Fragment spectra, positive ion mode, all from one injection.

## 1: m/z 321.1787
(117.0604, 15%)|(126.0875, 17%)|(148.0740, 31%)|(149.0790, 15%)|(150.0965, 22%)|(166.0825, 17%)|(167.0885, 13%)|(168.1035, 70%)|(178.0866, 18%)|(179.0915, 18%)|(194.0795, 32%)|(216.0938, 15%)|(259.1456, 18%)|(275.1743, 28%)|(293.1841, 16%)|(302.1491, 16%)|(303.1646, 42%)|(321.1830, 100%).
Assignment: The ion is C17H25N2O4+. This scan alone may not settle the call. Elutes at 3.7 min.

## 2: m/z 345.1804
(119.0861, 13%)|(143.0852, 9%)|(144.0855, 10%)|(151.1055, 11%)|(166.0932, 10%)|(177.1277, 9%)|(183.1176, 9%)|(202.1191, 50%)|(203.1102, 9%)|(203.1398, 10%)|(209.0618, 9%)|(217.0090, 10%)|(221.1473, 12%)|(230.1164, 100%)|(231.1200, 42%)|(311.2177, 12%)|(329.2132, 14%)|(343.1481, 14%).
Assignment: Tentative composition C19H25N2O4+. Confidence 0.51. Elutes at 3.7 min.

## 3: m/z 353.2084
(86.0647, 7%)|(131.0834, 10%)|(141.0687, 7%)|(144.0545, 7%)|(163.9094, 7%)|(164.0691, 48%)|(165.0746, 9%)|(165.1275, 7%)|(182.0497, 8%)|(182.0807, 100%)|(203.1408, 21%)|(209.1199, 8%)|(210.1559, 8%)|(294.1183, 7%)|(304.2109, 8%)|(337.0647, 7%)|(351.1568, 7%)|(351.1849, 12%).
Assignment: Tentative composition C18H29N2O5+. This scan alone may not settle the call. Confidence 0.63. Elutes at 3.7 min.

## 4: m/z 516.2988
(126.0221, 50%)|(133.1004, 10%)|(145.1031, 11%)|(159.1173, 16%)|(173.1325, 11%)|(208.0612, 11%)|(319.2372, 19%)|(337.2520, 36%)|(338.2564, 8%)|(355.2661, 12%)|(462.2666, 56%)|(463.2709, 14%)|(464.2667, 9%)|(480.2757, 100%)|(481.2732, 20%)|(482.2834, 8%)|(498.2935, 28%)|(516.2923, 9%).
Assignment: [M+H]+ of C26H45NO7S; best candidate, uncertain: taurohyocholic acid, CC(CCC(=O)NCCS(=O)(=O)O)C1CCC2C3C(O)C(O)C4CC(O)CCC4(C)C3CCC12C. Confidence 0.54. Elutes at 3.7 min.
Possible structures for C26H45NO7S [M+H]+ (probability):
taurohyocholic acid, CC(CCC(=O)NCCS(=O)(=O)O)C1CCC2C3C(O)C(O)C4CC(O)CCC4(C)C3CCC12C (0.54)
CC(CCC(=O)NCCS(=O)(=O)O)C1CCC2C3CC(O)C4CC(O)CCC4(C)C3CC(O)C12C (0.07)
CC(CCC(=O)NCCS(=O)(=O)O)C1CCC2C3(O)CCC4CC(O)CCC4(C)C3CC(O)C12C (0.05)
other (0.34)

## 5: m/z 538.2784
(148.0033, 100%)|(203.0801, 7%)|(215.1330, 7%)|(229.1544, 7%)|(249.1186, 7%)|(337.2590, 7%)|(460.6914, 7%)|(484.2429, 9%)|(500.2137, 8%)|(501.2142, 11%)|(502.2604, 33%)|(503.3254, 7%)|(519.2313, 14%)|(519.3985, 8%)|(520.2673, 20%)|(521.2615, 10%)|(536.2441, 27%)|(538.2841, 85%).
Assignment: C26H45NNaO7S+; most likely C26H45NO7S as [M+Na]+. No structure assigned. Likely class: Steroids and steroid derivatives. Confidence 0.70. Elutes at 3.8 min.

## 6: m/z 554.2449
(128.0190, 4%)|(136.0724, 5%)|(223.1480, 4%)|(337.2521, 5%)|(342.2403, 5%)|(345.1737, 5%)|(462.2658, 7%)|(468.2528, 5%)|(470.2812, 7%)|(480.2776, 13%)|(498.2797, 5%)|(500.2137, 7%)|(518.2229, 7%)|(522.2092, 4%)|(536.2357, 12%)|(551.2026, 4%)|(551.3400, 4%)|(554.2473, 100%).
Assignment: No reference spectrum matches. Formula: undetermined. Losses from the precursor: H2O to 536.2357, 2 H2O to 518.2229, 3 H2O to 500.2137. Elutes at 3.8 min.

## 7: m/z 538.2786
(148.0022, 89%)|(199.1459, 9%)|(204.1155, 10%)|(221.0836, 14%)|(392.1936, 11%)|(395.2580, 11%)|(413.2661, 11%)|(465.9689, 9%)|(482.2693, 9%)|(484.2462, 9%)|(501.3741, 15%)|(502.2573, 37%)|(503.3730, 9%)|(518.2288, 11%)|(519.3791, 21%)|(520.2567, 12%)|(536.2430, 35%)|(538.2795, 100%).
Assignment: Tentative composition C26H45NNaO7S+. Confidence 0.88. Elutes at 3.8 min.

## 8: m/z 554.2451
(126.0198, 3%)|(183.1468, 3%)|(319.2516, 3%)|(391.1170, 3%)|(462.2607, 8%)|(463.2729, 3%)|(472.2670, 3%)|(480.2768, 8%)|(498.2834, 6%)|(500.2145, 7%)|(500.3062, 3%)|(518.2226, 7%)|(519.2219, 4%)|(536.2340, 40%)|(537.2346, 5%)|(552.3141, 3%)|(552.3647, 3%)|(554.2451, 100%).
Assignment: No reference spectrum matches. Formula: undetermined. Losses from the precursor: H2O to 536.2340, 2 H2O to 518.2226, 3 H2O to 500.2145. Elutes at 3.9 min.

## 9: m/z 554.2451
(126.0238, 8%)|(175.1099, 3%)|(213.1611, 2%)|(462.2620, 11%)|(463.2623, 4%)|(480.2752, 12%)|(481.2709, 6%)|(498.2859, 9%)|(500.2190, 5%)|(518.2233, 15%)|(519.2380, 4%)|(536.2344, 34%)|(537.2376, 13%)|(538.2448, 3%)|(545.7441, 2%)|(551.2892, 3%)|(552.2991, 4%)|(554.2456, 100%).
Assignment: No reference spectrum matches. Formula: undetermined. Losses from the precursor: H2O to 536.2344, 2 H2O to 518.2233. Elutes at 3.9 min.

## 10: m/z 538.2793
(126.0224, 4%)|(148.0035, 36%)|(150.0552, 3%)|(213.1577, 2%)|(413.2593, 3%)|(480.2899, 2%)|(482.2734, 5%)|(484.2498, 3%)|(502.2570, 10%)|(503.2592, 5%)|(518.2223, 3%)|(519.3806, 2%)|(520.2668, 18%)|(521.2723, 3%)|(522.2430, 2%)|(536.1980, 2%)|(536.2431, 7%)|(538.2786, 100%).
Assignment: C26H45NNaO7S+; most likely C26H45NO7S as [M+Na]+. No structure assigned. Likely class: Steroids and steroid derivatives. Confidence 0.76. Elutes at 3.9 min.

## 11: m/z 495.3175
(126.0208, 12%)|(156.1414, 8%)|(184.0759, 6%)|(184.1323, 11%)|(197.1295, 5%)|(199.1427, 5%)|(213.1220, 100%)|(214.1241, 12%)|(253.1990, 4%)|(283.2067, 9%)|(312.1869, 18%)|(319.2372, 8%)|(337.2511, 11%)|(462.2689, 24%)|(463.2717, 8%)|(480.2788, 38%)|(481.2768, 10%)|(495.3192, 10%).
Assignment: Tentative composition C25H43N4O6+. Confidence 0.62. Elutes at 4.0 min.

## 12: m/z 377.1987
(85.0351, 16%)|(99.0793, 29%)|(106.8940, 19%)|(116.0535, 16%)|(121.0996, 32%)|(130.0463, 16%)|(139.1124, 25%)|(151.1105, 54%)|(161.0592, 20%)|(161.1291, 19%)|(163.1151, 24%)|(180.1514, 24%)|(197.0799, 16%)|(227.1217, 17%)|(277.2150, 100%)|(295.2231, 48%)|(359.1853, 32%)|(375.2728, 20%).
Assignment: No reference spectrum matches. Formula: undetermined. Losses from the precursor: H2O to 359.1853. Low-mass fragments fit 139.1124 C9H15O+. Elutes at 4.0 min.

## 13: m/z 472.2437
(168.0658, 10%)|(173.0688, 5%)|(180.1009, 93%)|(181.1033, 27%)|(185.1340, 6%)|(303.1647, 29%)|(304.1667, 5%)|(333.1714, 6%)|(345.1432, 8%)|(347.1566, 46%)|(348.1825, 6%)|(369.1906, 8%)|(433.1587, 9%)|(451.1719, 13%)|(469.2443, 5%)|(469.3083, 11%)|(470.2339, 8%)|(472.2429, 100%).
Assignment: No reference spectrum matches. Tentative formulas, best first: C25H34N3O6+ (score 0.33, explains 72%). Elutes at 4.0 min.

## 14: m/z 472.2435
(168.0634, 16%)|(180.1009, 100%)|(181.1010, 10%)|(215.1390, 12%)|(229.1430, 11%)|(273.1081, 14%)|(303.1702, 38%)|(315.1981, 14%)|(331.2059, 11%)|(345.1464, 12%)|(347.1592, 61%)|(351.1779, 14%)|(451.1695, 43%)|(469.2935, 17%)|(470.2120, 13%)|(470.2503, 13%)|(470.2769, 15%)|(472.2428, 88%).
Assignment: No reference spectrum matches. Formula: undetermined. Elutes at 4.0 min.

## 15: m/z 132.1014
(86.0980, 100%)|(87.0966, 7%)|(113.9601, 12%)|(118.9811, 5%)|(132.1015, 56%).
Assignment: The ion is C6H14NO2+. This scan alone may not settle the call. Elutes at 4.0 min.

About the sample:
Sample origin: Mus musculus
MS platform: maXis
Extract: ethanol-water (9:1)
Treatment: high-fat diet
Health: FVB, NASH driven HCC
Method: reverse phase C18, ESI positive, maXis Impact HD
Antibiotics: none
Material: feces
Time: 5 months
Strain: FVB
Dataset: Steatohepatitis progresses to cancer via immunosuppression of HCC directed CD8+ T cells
